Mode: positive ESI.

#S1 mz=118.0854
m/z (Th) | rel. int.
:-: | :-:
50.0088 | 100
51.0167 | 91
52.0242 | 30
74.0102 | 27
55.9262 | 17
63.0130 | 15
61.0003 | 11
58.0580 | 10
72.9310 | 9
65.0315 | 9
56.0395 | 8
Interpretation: Ion formula C5H12NO2+; adduct and structure open. This scan alone may not settle the call. Some main peaks are unassigned, so the spectrum may be mixed. Eluted at 65 s.

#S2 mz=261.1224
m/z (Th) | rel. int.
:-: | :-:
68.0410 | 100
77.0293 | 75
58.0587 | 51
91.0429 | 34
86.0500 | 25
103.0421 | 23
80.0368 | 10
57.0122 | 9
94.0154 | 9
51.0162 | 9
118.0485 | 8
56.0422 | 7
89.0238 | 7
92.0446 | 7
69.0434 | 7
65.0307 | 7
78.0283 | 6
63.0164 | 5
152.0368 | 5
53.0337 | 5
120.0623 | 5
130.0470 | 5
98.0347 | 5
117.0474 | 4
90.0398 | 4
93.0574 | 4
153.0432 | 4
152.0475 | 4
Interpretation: Ion formula probably C14H17N2O3+. This scan alone may not settle the call. Some main peaks are unassigned, so the spectrum may be mixed. Eluted at 62 s.

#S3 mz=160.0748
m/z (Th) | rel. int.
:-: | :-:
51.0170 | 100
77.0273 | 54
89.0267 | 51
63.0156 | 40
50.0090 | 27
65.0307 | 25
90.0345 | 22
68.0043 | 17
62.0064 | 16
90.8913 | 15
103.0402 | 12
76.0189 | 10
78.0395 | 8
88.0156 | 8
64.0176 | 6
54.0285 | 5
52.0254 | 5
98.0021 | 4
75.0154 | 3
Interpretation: Ion formula probably C10H10NO+. Some main peaks are unassigned, so the spectrum may be mixed. Eluted at 69 s.

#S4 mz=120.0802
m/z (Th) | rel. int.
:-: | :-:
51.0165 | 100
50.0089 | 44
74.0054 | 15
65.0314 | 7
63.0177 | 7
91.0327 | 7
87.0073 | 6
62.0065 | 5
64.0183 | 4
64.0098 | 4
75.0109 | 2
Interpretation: Ion formula probably C8H10N+. Some main peaks are unassigned, so the spectrum may be mixed. Eluted at 64 s.

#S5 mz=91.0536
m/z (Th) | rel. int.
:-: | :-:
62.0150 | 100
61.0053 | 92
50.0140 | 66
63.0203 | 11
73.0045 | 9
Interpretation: Ion formula probably C7H7+. Eluted at 84 s.

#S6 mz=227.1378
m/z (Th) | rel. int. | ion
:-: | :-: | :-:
68.0486 | 100 | C4H6N+
86.0612 | 17 | C4H8NO+
69.0526 | 13 | 
58.0645 | 11 | C3H8N+
54.0314 | 7 | 
84.0413 | 7 | 
53.0353 | 6 | 
52.0300 | 6 | 
58.0248 | 6 | 
70.0655 | 5 | C4H8N+
57.0328 | 4 | 
82.0329 | 3 | 
124.0561 | 3 | 
55.0173 | 3 | 
67.0423 | 3 | 
54.9843 | 2 | 
Interpretation: Tentatively cyclo(L-Leu-L-4-Hyp), CC(C)CC1NC(=O)C2CC(O)CN2C1=O or a related isomer (C11H18N2O3, [M+H]+). Likely class: Carboxylic acids and derivatives. Eluted at 58 s.
Chance of each structure for C11H18N2O3 [M+H]+: 22% cyclo(L-Leu-L-4-Hyp), CC(C)CC1NC(=O)C2CC(O)CN2C1=O | 6% CC(C)CC1NC(=O)C2C(O)CCN2C1=O | 4% CCC(C)C1NC(=O)C2CC(O)CN2C1=O | 4% CCC(C)C1NC(=O)C2C(O)CCN2C1=O | 64% not listed

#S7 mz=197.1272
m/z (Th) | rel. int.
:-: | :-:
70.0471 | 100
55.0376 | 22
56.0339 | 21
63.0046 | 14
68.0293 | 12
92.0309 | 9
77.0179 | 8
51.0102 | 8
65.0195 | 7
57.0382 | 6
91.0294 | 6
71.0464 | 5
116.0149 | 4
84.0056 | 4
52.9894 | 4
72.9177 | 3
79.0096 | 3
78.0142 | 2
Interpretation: Ion formula probably C10H17N2O2+. This scan alone may not settle the call. Some main peaks are unassigned, so the spectrum may be mixed. Eluted at 59 s.

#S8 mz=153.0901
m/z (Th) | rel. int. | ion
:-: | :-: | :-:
51.0225 | 100 | C4H3+
50.0148 | 49 | 
52.0285 | 33 | 
74.0131 | 19 | 
70.0608 | 18 | 
65.0387 | 11 | C5H5+ loss of C4H8O2
63.0254 | 11 | 
52.9449 | 9 | 
139.9065 | 8 | 
92.0583 | 5 | 
85.0063 | 4 | 
99.0299 | 4 | 
82.0642 | 4 | 
Interpretation: Likely formula C9H12O2 ([M+H]+, ion C9H13O2+). This scan alone may not settle the call. Eluted at 75 s.
Chance of each structure for C9H12O2 [M+H]+: 23% Cumene hydroperoxide, CC(C)(OO)c1ccccc1 | 6% 2-ethenyl-5-(ethoxymethyl)furan, C=Cc1ccc(COCC)o1 | 3% 4,5,6,7-tetrahydro-1H-indene-4,7-diol, OC1CCC(O)C2=C1C=CC2 | 68% not listed

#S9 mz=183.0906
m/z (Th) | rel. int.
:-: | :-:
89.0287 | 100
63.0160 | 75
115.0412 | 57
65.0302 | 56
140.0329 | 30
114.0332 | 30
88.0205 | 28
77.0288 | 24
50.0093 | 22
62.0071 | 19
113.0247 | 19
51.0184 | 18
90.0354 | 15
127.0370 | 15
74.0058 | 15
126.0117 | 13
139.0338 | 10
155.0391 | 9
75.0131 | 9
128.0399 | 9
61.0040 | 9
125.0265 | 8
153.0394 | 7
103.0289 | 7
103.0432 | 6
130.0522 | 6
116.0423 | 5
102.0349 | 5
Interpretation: Ion formula probably C12H11N2+. This scan alone may not settle the call. Some main peaks are unassigned, so the spectrum may be mixed. Eluted at 67 s.

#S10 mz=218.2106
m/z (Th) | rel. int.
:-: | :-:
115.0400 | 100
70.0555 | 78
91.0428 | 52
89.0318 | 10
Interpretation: Ion formula probably C12H28NO2+. Some main peaks are unassigned, so the spectrum may be mixed. Eluted at 81 s.

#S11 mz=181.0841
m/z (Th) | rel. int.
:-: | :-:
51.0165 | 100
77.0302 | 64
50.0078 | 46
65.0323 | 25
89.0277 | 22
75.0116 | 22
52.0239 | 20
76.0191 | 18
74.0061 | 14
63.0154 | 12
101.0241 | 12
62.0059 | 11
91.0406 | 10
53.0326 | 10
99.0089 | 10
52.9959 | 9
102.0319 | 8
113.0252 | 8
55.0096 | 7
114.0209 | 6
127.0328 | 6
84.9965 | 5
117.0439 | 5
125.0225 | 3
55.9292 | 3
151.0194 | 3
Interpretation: Ion formula probably C10H13O3+. Some main peaks are unassigned, so the spectrum may be mixed. Eluted at 63 s.

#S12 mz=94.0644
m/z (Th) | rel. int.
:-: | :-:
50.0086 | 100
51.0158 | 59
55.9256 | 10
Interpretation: Ion formula probably C6H8N+. Some main peaks are unassigned, so the spectrum may be mixed. Eluted at 65 s.

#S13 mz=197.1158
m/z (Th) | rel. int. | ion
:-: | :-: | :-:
77.0379 | 100 | C6H5+
51.0227 | 90 | C4H3+
65.0362 | 51 | 
63.0216 | 35 | C5H3+
91.0545 | 30 | C7H7+
100.0203 | 26 | 
60.9846 | 17 | 
145.0632 | 16 | C10H9O+ loss of CH8O2
66.0412 | 16 | 
79.0525 | 16 | C6H7+
75.0187 | 16 | 
87.0222 | 13 | 
89.0360 | 12 | 
53.0017 | 10 | C3HO+
167.0745 | 10 | 
74.0159 | 10 | 
103.0507 | 10 | 
128.0476 | 8 | 
104.0571 | 5 | 
116.0633 | 5 | 
93.0675 | 5 | 
53.0378 | 4 | 
78.0397 | 2 | 
115.8509 | 2 | 
Interpretation: Likely formula C11H16O3 ([M+H]+, ion C11H17O3+). Eluted at 82 s.

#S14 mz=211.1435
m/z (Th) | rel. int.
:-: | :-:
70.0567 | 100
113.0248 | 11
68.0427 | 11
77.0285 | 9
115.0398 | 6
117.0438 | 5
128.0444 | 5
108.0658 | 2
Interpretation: Ion formula probably C11H19N2O2+. This scan alone may not settle the call. Some main peaks are unassigned, so the spectrum may be mixed. Eluted at 67 s.

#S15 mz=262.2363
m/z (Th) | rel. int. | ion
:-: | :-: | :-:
70.0657 | 100 | C4H8N+
72.0794 | 63 | C4H10N+
51.0226 | 55 | C4H3+
65.0373 | 52 | C5H5+
138.0442 | 38 | 
140.0467 | 38 | 
79.0564 | 30 | 
77.0328 | 30 | 
55.0537 | 29 | C4H7+
115.0522 | 29 | 
178.0562 | 23 | 
91.0552 | 22 | C7H7+
190.0670 | 18 | 
141.0414 | 13 | 
144.0760 | 12 | 
56.9632 | 9 | 
164.0487 | 4 | 
Interpretation: Likely formula C14H31NO3 ([M+H]+, ion C14H32NO3+). This scan alone may not settle the call. Eluted at 83 s.

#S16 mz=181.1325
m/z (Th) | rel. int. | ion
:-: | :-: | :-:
68.0482 | 100 | C4H6N+
77.0364 | 96 | 
109.0387 | 49 | C5H5N2O+ loss of C5H12
50.0149 | 43 | 
53.0028 | 43 | C3HO+
95.0581 | 40 | 
70.0624 | 30 | 
115.0485 | 29 | 
92.0481 | 22 | C6H6N+ loss of C4H11NO
56.9642 | 9 | 
115.0781 | 4 | 
Interpretation: Likely formula C10H16N2O ([M+H]+, ion C10H17N2O+). Eluted at 58 s.
Chance of each structure for C10H16N2O [M+H]+: 11% 3-propyl-5-[(2S)-pyrrolidin-2-yl]-1,2-oxazole, CCCc1cc(C2CCCN2)on1 | 4% 5-propan-2-yl-3-pyrrolidin-2-yl-1,2-oxazole, CC(C)c1cc(C2CCCN2)no1 | 4% C#CCN1CC(C)C(=NO)CC1C | 81% not listed

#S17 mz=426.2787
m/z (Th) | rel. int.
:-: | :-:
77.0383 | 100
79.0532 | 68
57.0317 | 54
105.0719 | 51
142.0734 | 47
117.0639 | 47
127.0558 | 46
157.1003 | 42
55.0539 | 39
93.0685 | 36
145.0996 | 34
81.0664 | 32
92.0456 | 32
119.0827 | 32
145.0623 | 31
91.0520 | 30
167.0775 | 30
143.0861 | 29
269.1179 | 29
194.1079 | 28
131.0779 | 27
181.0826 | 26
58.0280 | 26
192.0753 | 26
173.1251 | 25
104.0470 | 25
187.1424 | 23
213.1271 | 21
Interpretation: Fragments with one fitting formula: 117.0639 C4H9N2O2+, 58.0280 C2H4NO+, 57.0317 C3H5O+, 55.0539 C4H7+. Eluted at 90 s.

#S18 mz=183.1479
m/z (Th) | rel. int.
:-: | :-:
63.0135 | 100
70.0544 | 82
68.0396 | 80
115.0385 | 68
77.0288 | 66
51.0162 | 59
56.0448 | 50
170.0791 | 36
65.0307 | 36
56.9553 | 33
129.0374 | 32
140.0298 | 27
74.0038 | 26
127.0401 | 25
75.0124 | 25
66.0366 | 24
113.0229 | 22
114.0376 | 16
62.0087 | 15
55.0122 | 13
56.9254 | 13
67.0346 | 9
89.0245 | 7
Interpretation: Ion formula probably C10H19N2O+. This scan alone may not settle the call. Some main peaks are unassigned, so the spectrum may be mixed. Eluted at 69 s.

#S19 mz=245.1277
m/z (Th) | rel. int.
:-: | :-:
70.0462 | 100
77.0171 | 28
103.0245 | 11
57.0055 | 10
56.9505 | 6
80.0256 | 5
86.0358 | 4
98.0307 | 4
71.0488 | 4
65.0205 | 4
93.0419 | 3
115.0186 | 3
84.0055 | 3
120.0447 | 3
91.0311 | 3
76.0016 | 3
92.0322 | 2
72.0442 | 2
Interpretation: Ion formula probably C14H17N2O2+. This scan alone may not settle the call. Some main peaks are unassigned, so the spectrum may be mixed. Eluted at 77 s.

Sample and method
Source: Antarctic bacteria
Instrument: Agilent QTOF
Treatment: lipopolysaccharide (LPS)
Medium: CGA
Project: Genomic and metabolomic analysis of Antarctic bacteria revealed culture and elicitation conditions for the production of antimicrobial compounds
Tags: Metabolome, Antarctic, Bacteria
Repository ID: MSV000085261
